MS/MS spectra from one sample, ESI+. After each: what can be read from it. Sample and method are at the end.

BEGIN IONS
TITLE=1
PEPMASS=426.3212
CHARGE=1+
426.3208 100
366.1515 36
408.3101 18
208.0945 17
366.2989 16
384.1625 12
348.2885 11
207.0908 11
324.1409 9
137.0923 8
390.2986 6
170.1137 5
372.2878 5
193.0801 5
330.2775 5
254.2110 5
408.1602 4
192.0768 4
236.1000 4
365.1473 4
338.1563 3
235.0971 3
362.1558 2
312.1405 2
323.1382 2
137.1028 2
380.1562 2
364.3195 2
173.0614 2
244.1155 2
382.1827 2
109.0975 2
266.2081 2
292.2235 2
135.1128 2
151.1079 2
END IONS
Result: Likely formula C24H43NO5 ([M+H]+, ion C24H44NO5+). Eluted at 6.8 min.

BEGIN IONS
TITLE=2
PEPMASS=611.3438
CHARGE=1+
168.1012 100 C9H14NO2+
293.1849 65 C16H25N2O3+
275.1744 42 C16H23N2O2+
150.0907 19 C9H12NO+
294.1880 9
169.1046 7
276.1777 6
108.0802 3
233.1641 2
594.3179 2
469.2335 2
126.0905 2
151.0945 1
441.2390 1
END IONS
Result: Ion formula probably C33H47N4O7+. A better scan would help confirm this. Eluted at 6.8 min.

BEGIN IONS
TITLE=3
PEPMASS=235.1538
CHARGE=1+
117.0541 100 C5H9O3+
217.1214 23
189.1266 17
175.1111 16
151.0747 12 C9H11O2+ loss of C2H12O3
161.1317 11
217.1580 10
175.0747 9
175.1476 9
59.0488 8 C3H7O+
151.0382 7
193.1214 7
161.0952 7
217.0845 6
103.0748 6 C5H11O2+
179.0699 6
207.1375 6
147.1161 6
189.0903 5
203.1056 5
133.1003 5 C10H13+
171.1160 5
203.1422 4
157.1005 4
207.1167 4
159.1167 4
119.0849 4 C9H11+
121.1009 4 C9H13+
149.0954 4
199.1109 4
189.1627 4
193.0852 4
179.1046 4
89.0591 4
107.0699 4
147.0806 3
END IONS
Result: Likely formula C11H22O5 ([M+H]+, ion C11H23O5+). Eluted at 6.3 min.

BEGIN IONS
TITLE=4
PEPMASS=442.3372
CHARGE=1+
117.0905 100 C6H13O2+
59.0487 65 C3H7O+
410.2265 52
175.1324 24 C9H19O3+
115.0749 8 C6H11O2+
233.1735 8 C12H25O4+
431.9963 8
57.0334 6 C3H5O+
99.0795 5 C6H11O+
424.2095 4
157.1210 4
117.0542 3
101.0953 3
406.1968 3
251.1846 2
158.1173 2
298.1913 2
135.1006 2
226.0188 2
395.9075 2
226.8705 2
362.0982 2
73.0642 2
65.0687 2
92.1005 2
50.0686 2
60.0473 2
END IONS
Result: Likely PPG (7), CC(O)COC(C)COC(C)COC(C)COC(C)COC(C)COC(C)CO (C21H44O8, [M+NH4]+). Likely class: Organooxygen compounds. Eluted at 6.5 min.
Candidates for C21H44O8 [M+NH4]+, with the chance of each: PPG (7), CC(O)COC(C)COC(C)COC(C)COC(C)COC(C)COC(C)CO 0.82; CC(O)COCC(C)OCC(C)OCC(C)OCC(C)OCC(C)OCC(C)O 0.03; other 0.15

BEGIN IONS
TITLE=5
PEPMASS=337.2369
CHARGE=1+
337.2346 100 precursor
235.1321 14 C14H19O3+
305.1459 4
319.2248 3 C20H31O3+ loss of H2O
151.0748 3 C9H11O2+
97.0279 2 C5H5O2+
277.1522 2
305.1735 2
319.1882 2
207.1372 2 C13H19O2+
135.0435 2 C8H7O2+
189.1262 1 C13H17O+
291.1571 1
191.1423 1 C13H19O+
319.1524 1
129.0539 1 C6H9O3+
301.1784 1
301.1463 1
273.1455 1
231.1366 1
287.1641 1
213.1254 1
217.1217 1
209.1518 1 C13H21O2+
123.0803 1 C8H11O+
273.1850 1
203.0567 1
173.1310 1 C13H17+
249.1101 1
283.1675 1
175.1101 1
END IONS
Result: Composition C20H33O4+; not identified further. A better scan would help confirm this. Eluted at 6.3 min.

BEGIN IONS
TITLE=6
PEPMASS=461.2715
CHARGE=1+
461.2709 100 precursor
389.2500 26 C18H38NaO7+ loss of C3H4O2
390.2534 5
END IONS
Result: [M+Na]+ of C21H42O9; a weak lead is CCCCCCOCCOCCOCCOCCOCCOCCOCCC(=O)O or something close to it. Likely class: Carboxylic acids and derivatives. Eluted at 6.5 min.
Candidates for C21H42O9 [M+Na]+, with the chance of each: CCCCCCOCCOCCOCCOCCOCCOCCOCCC(=O)O 0.38; CC(O)COC(C)COC(C)COC(C)COC(C)COC(C)COCCC(=O)O 0.17; CC(O)COC(C)COC(C)COC(C)COC(C)COC(C)COC(C)C(=O)O (in silico) 0.03; other 0.42

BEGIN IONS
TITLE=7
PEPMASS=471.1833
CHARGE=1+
471.1823 100 precursor
281.0987 85 C12H18NaO6+
299.1092 60 C12H20NaO7+
367.1351 43 C16H24NaO8+
385.1456 37 C16H26NaO9+ loss of C4H6O2
195.0622 24 C8H12NaO4+
213.0727 22 C8H14NaO5+
282.1020 9
300.1126 7
368.1386 7
386.1490 6
295.1871 3 C15H28NaO4+
196.0653 2
214.0756 2
127.0361 1
440.2535 1
END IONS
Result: Likely CC(O)CC(=O)OC(C)CC(=O)OC(C)CC(=O)OC(C)CC(=O)OC(C)CC(=O)O (C20H32O11, [M+Na]+). Likely class: Carboxylic acids and derivatives. Eluted at 6.3 min.
Candidates for C20H32O11 [M+Na]+, with the chance of each: CC(O)CC(=O)OC(C)CC(=O)OC(C)CC(=O)OC(C)CC(=O)OC(C)CC(=O)O 0.78; other 0.22

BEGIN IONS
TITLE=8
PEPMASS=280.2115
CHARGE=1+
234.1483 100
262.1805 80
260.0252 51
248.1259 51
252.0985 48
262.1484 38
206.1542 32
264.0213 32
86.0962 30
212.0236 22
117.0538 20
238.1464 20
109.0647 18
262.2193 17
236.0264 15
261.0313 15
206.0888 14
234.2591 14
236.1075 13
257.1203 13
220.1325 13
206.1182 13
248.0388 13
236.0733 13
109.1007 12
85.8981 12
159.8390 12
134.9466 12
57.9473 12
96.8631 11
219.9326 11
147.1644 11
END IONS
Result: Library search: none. No formula scored well. Fragments with one fitting formula: 86.0962 C5H12N+. Possible markers: 86.0962 (leucine or isoleucine immonium). Eluted at 6.3 min.

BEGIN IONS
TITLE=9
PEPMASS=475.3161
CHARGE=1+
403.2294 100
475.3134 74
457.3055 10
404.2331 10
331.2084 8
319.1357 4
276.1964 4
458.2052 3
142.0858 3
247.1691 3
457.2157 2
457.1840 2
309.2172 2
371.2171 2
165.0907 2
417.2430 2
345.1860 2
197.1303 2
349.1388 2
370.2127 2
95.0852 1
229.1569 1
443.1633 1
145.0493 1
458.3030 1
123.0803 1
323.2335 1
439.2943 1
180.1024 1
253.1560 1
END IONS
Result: Composition C27H43N2O5+; not identified further. A better scan would help confirm this. Eluted at 6.4 min.

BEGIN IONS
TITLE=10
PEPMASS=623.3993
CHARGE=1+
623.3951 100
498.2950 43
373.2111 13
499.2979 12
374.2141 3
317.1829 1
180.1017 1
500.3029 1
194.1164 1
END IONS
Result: Ion formula probably C29H60NaO12+. Another ion of the same compound would help confirm this. Eluted at 6.8 min.

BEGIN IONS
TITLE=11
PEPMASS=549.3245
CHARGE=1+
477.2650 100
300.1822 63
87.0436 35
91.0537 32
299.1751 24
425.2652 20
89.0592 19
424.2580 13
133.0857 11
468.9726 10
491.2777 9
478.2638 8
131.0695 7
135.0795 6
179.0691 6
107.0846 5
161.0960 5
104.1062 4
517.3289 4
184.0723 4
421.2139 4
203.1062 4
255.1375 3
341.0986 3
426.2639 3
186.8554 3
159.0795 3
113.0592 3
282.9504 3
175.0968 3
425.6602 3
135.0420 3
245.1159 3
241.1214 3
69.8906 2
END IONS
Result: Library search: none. No formula scored well. Fragments with one fitting formula: 135.0795 C9H11O+, 133.0857 C6H13O3+, 131.0695 C6H11O3+, 107.0846 C8H11+, 91.0537 C7H7+, 89.0592 C4H9O2+, 87.0436 C4H7O2+. Possible markers: 91.0537 (benzyl or tropylium), 89.0592 (polyethylene glycol unit). Eluted at 6.3 min.

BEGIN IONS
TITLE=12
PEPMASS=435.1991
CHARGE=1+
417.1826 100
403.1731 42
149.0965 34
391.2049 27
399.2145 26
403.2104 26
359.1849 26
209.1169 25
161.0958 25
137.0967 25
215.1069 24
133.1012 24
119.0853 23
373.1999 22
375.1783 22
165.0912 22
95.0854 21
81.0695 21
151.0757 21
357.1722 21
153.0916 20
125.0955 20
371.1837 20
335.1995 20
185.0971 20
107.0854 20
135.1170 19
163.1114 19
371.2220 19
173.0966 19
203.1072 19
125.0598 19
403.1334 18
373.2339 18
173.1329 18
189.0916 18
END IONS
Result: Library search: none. No formula scored well. Fragments with one fitting formula: 163.1114 C11H15O+, 133.1012 C10H13+, 125.0955 C8H13O+, 119.0853 C9H11+, 107.0854 C8H11+, 95.0854 C7H11+, 81.0695 C6H9+. Eluted at 6.8 min.

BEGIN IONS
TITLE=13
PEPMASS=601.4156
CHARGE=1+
83.0487 100 C5H7O+
127.0748 87 C7H11O2+
141.0905 33 C8H13O2+
117.0905 30 C6H13O2+
59.0488 29 C3H7O+
129.0906 29 C7H13O2+
81.0694 29 C6H9+
87.0435 27 C4H7O2+
101.0592 23 C5H9O2+
71.0487 23 C4H7O+
159.1008 21 C8H15O3+
115.0747 20 C6H11O2+
569.1502 16
109.0644 15 C7H9O+
99.0436 12 C5H7O2+
69.0329 11 C4H5O+
111.0801 10 C7H11O+
85.0642 10 C5H9O+
217.1424 8 C11H21O4+
142.0858 7
185.1164 7 C10H17O3+
215.1271 7 C11H19O4+
57.0336 6 C3H5O+
551.1331 6
463.1519 5
99.0801 5 C6H11O+
143.1063 5 C8H15O2+
85.0280 5 C4H5O2+
89.0594 4 C4H9O2+
145.0859 4
113.0959 4
79.0540 4
235.1553 4
97.0641 4
95.0852 4
445.1404 4
END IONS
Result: Likely formula C29H60O12 ([M+H]+, ion C29H61O12+). Eluted at 6.8 min.

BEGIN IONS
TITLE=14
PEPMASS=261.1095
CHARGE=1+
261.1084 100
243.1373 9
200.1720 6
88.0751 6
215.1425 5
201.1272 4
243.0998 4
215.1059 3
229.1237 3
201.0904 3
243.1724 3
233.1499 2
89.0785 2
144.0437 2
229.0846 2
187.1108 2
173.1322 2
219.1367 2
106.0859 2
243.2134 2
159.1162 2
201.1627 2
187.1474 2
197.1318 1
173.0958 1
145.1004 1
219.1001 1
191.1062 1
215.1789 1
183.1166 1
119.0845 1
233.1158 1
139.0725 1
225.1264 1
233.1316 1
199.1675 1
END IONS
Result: Ion formula probably C13H18NaO4+. A better scan would help confirm this. Eluted at 6.7 min.

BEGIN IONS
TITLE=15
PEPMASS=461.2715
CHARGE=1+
461.2709 100 precursor
389.2501 27 C18H38NaO7+ loss of C3H4O2
390.2535 5
END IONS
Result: [M+Na]+ of C21H42O9; a weak lead is CCCCCCOCCOCCOCCOCCOCCOCCOCCC(=O)O or something close to it. Likely class: Carboxylic acids and derivatives. Eluted at 6.5 min.
Candidates for C21H42O9 [M+Na]+, with the chance of each: CCCCCCOCCOCCOCCOCCOCCOCCOCCC(=O)O 0.38; CC(O)COC(C)COC(C)COC(C)COC(C)COC(C)COCCC(=O)O 0.17; CC(O)COC(C)COC(C)COC(C)COC(C)COC(C)COC(C)C(=O)O (in silico) 0.03; other 0.42

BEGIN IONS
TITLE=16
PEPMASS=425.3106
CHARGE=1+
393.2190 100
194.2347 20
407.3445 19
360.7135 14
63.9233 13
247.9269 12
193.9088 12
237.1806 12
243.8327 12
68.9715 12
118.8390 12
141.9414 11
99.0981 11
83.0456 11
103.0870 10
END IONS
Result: Ion formula probably C21H45O8+. A better scan would help confirm this. Eluted at 6.4 min.

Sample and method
Source given for the study: environmental samples
Acquired on: LTQ Orbitrap Elite
This injection: site: Imperial Beach; extract: PPL solid-phase extraction; latitude and longitude as deposited: 32.58 N, 117.14 W; method: LC-MS/MS positive mode, LTQ Orbitrap Elite; material: seawater or river water; setting: pier ocean water
Data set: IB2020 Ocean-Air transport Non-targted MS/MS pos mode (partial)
